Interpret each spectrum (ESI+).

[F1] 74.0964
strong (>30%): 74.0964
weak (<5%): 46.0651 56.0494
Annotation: Losses from the precursor: C2H4 to 46.0651. Composition C4H12N+; not identified further. Likely class: Organonitrogen compounds. (p = 1.00). Elutes at 7.1 min. CE 30.

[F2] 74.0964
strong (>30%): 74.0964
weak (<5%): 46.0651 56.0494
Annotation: Losses from the precursor: C2H4 to 46.0651. Composition C4H12N+; not identified further. Likely class: Organonitrogen compounds. (p = 1.00). Elutes at 7.0 min. CE 30.

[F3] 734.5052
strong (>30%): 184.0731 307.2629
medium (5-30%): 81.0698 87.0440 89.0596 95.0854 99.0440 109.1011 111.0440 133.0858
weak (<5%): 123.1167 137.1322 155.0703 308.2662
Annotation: Small ions: 95.0854 C7H11+, 89.0596 C4H9O2+, 81.0698 C6H9+. Elutes at 7.0 min. CE 30.

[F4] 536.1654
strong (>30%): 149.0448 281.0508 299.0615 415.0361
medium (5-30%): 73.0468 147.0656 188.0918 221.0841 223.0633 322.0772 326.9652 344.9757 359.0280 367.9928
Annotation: Small ions: 149.0448 C5H9O5+, 147.0656 C6H11O4+. Elutes at 7.2 min. CE 30.

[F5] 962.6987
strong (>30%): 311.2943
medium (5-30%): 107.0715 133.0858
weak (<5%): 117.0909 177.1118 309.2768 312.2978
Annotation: Assigned ions: 311.2943 C20H39O2+, 133.0858 C6H13O3+. Likely formula C48H96O17 ([M+NH4]+, ion C48H100NO17+). (p = 0.84). Elutes at 7.0 min. CE 30.
Possible structures for C48H96O17 [M+NH4]+ (probability): 0.16 CCCCCCCCCCCCCCCCCC(=O)OCCOCCOCCOCCOCCOCCOCCOCCOCCOCCOCCOCCOCCOCCOCCO (in silico); 0.84 something else

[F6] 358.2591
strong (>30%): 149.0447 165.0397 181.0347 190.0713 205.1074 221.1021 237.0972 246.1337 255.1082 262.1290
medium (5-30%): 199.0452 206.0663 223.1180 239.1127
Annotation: Small ions: 149.0447 C5H9O5+. Elutes at 7.0 min. CE 30.

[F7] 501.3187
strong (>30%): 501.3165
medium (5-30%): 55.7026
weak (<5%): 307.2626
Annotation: Composition C28H46NaO6+; not identified further. This ion alone may not settle the call. Elutes at 7.2 min. CE 30.

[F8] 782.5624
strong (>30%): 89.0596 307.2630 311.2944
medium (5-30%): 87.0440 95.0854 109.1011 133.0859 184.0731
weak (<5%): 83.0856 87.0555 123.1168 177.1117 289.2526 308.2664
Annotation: Likely formula C40H76O13 ([M+NH4]+, ion C40H80NO13+). A better scan would help confirm this. (p = 0.74). Elutes at 7.0 min. CE 30.
Possible structures for C40H76O13 [M+NH4]+ (probability): 0.14 CCCCCC=CCC=CCCCCCCCC(=O)OCCOCCOCCOCCOCCOCCOCCOCCOCCOCCOCCO (in silico); 0.86 something else

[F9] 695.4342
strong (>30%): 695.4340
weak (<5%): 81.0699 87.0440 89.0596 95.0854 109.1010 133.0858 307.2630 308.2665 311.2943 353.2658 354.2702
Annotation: Ion formula probably C36H64NaO11+. This ion alone may not settle the call. (p = 0.69). Elutes at 7.0 min. CE 30.

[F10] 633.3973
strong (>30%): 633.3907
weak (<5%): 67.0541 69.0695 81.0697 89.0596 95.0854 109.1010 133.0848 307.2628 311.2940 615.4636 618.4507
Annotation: Small ions: 95.0854 C7H11+, 89.0596 C4H9O2+, 81.0697 C6H9+. Often a marker: 89.0596 (polyethylene glycol unit); isomers are possible. Ranked ion formulas (unconfirmed): C34H58NaO9+ (score 0.79, explains 79%). Top candidate: [M+Na]+ of C34H58O9. Elutes at 7.1 min. CE 30.

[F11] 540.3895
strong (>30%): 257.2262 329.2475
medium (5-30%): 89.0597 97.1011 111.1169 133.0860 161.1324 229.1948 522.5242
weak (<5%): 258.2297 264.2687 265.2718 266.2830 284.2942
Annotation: Tentatively CC(C)C1=CC2=CCC3C(C)(C(=O)OCCOCCOCCOCCOCCO)CCCC3(C)C2CC1 (C30H50O7, [M+NH4]+). Likely class: Prenol lipids. (p = 0.70). Elutes at 7.1 min. CE 30.
Possible structures for C30H50O7 [M+NH4]+ (probability): 0.70 CC(C)C1=CC2=CCC3C(C)(C(=O)OCCOCCOCCOCCOCCO)CCCC3(C)C2CC1; 0.30 something else

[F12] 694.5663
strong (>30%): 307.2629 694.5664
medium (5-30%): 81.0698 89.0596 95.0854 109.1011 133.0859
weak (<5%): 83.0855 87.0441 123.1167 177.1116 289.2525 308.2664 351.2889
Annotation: Ion formula probably C40H78NaO7+. The selected precursor is its M+1 isotope peak. (p = 0.69) The spectrum may be mixed. Elutes at 7.1 min. CE 30.

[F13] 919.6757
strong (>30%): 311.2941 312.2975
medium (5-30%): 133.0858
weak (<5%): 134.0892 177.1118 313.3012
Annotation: Tentatively CCCCCCCCCCCCCCCCCC(=O)OCCOCCOCCOCCOCCOCCOCCOCCOCCOCCOCCOCCOCCOCCO or a related isomer (C46H92O16, [M+NH4]+). The selected precursor is its M+1 isotope peak. (p = 0.65) The spectrum may be mixed. Elutes at 7.1 min. CE 30.

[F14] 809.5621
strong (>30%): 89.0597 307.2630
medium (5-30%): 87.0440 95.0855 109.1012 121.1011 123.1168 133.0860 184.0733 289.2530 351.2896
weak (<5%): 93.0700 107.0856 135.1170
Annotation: Ion formula probably C42H81O14+. This ion alone may not settle the call. (p = 0.80). Elutes at 7.1 min. CE 30.

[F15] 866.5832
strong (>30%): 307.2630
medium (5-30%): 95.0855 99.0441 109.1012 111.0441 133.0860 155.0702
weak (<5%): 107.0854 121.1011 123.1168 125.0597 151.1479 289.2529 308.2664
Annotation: Peaks explained: 307.2630 C20H35O2+, 133.0860 C6H13O3+, 99.0441 C5H7O2+, 95.0855 C7H11+. Ion formula probably C44H84NO15+. (p = 0.68). Elutes at 7.0 min. CE 30.

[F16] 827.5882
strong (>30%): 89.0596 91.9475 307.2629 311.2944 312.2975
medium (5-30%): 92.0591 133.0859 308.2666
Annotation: Small ions: 133.0859 C6H13O3+, 89.0596 C4H9O2+. Often a marker: 133.0859 (polyethylene glycol unit), 89.0596 (polyethylene glycol unit); isomers are possible. The spectrum may be mixed. Elutes at 7.0 min. CE 30.

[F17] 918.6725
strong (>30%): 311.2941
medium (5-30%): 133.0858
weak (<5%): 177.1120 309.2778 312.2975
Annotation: Tentatively CCCCCCCCCCCCCCCCCC(=O)OCCOCCOCCOCCOCCOCCOCCOCCOCCOCCOCCOCCOCCOCCO or a related isomer (C46H92O16, [M+NH4]+). (p = 0.55). Elutes at 7.1 min. CE 30.
Possible structures for C46H92O16 [M+NH4]+ (probability): 0.55 CCCCCCCCCCCCCCCCCC(=O)OCCOCCOCCOCCOCCOCCOCCOCCOCCOCCOCCOCCOCCOCCO; 0.45 something else

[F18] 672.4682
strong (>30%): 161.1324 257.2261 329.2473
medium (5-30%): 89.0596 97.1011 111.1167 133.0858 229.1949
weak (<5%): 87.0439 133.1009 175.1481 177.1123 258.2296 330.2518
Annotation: Likely formula C36H62O10 ([M+NH4]+, ion C36H66NO10+). (p = 0.89). Elutes at 7.1 min. CE 30.

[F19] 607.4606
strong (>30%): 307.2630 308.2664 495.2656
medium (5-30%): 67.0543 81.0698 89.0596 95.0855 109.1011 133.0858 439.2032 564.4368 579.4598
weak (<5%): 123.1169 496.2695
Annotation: Composition C32H64NO9+; not identified further. The selected precursor is its M+1 isotope peak. Elutes at 7.2 min. CE 30.

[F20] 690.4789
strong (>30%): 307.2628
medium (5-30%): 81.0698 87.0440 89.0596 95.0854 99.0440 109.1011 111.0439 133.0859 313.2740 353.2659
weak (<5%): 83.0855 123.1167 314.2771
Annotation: Assigned ions: 307.2628 C20H35O2+, 109.1011 C8H13+, 95.0854 C7H11+, 89.0596 C4H9O2+, 87.0440 C4H7O2+, 81.0698 C6H9+. Likely formula C36H64O11 ([M+NH4]+, ion C36H68NO11+). (p = 0.70). Elutes at 7.0 min. CE 30.

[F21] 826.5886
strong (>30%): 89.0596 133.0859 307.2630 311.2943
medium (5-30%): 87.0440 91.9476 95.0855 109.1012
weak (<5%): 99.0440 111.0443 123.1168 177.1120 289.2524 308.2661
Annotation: Likely formula C42H80O14 ([M+NH4]+, ion C42H84NO14+). A better scan would help confirm this. (p = 0.74). Elutes at 7.0 min. CE 30.
Possible structures for C42H80O14 [M+NH4]+ (probability): 0.13 CCCCCC=CCC=CCCCCCCCC(=O)OCCOCCOCCOCCOCCOCCOCCOCCOCCOCCOCCOCCO (in silico); 0.87 something else

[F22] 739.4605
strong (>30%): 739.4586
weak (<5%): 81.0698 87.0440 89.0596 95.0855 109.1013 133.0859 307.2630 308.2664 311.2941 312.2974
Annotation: Small ions: 133.0859 C6H13O3+, 95.0855 C7H11+, 89.0596 C4H9O2+. Often a marker: 133.0859 (polyethylene glycol unit), 89.0596 (polyethylene glycol unit); isomers are possible. Elutes at 7.0 min. CE 30.

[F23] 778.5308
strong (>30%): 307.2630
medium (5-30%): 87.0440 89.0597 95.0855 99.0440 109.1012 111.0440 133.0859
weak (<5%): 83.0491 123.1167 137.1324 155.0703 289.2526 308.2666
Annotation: Ion formula probably C40H76NO13+. (p = 0.69). Elutes at 7.0 min. CE 30.

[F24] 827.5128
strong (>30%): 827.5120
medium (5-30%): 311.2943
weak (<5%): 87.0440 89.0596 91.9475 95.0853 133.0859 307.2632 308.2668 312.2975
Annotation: Likely formula C42H76O14 ([M+Na]+, ion C42H76NaO14+). This ion alone may not settle the call. (p = 0.72). Elutes at 7.0 min. CE 30.

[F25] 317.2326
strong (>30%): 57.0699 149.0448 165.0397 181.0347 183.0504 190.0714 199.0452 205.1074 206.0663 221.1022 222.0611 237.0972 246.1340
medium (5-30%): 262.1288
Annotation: Small ions: 149.0448 C5H9O5+, 57.0699 C4H9+. Elutes at 7.0 min. CE 30.

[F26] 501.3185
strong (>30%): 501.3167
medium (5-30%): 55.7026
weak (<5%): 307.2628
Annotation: Composition C28H46NaO6+; not identified further. This ion alone may not settle the call. Elutes at 7.1 min. CE 30.

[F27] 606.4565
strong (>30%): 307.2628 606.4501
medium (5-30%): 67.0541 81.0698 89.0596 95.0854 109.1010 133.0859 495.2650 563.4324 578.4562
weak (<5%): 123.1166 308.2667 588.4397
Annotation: Likely formula C32H60O9 ([M+NH4]+, ion C32H64NO9+). Likely class: Fatty Acyls. A better scan would help confirm this. (p = 0.84). Elutes at 7.2 min. CE 30.
Possible structures for C32H60O9 [M+NH4]+ (probability): 0.15 CCCCCC=CCC=CCCCCCCCC(=O)OCCOCCOCCOCCOCCOCCOCCO (in silico); 0.85 something else

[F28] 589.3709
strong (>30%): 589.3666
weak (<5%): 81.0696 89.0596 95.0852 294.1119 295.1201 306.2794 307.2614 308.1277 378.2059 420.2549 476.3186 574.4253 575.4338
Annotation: Small ions: 95.0852 C7H11+, 89.0596 C4H9O2+, 81.0696 C6H9+. Often a marker: 89.0596 (polyethylene glycol unit); isomers are possible. Elutes at 7.1 min. CE 30.

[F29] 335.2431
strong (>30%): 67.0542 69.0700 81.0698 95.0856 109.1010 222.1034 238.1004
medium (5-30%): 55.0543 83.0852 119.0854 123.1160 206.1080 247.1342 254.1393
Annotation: Ion formula probably C17H35O6+. (p = 0.53). Elutes at 7.0 min. CE 30.

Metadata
Organism or sample type: Lacticaseibacillus casei
Instrument: Thermo Orbitrap Exploris 120
Dose: 1.5 mM
Material: bacterial cells
Time: 2 hours
Treatment: hydrogen peroxide oxidative stress
Genotype: wild type
Medium: MRS
Method: positive ion mode, reversed phase
Data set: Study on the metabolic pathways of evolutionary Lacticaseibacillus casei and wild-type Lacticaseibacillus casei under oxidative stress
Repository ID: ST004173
